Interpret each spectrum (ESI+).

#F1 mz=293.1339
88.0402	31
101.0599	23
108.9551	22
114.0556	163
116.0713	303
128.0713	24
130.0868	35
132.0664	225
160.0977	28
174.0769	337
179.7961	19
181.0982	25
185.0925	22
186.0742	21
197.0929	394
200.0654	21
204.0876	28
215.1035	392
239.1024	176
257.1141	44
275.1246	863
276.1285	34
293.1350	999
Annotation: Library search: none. No formula scored well. Low-mass fragments fit 174.0769 C7H12NO4+, 132.0664 C5H10NO3+, 116.0713 C5H10NO2+, 114.0556 C5H8NO2+. Eluted at 800 s.

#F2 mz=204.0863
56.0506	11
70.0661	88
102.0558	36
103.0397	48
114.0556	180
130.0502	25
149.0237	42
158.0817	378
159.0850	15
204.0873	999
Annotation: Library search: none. No formula scored well. Low-mass fragments fit 158.0817 C7H12NO3+, 130.0502 C5H8NO3+, 114.0556 C5H8NO2+, 103.0397 C4H7O3+, 102.0558 C4H8NO2+. Eluted at 801 s.

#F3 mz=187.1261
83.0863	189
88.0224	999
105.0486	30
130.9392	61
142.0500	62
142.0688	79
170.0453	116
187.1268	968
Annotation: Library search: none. No formula scored well. Low-mass fragments fit 83.0863 C6H11+. Eluted at 805 s.

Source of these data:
Organism or sample type: Pseudomonas_sp
Acquired on: Q Exactive
Preparation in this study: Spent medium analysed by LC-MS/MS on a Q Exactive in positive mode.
Run details: strain: URHB0015; method: Q Exactive, positive mode, LC-MS/MS; material: spent medium; treatment: bacterial isolate incubation in plant exudates
Project: Avena isolates exudates uptake
Keywords: Avena, isolates, exudates, uptake
MassIVE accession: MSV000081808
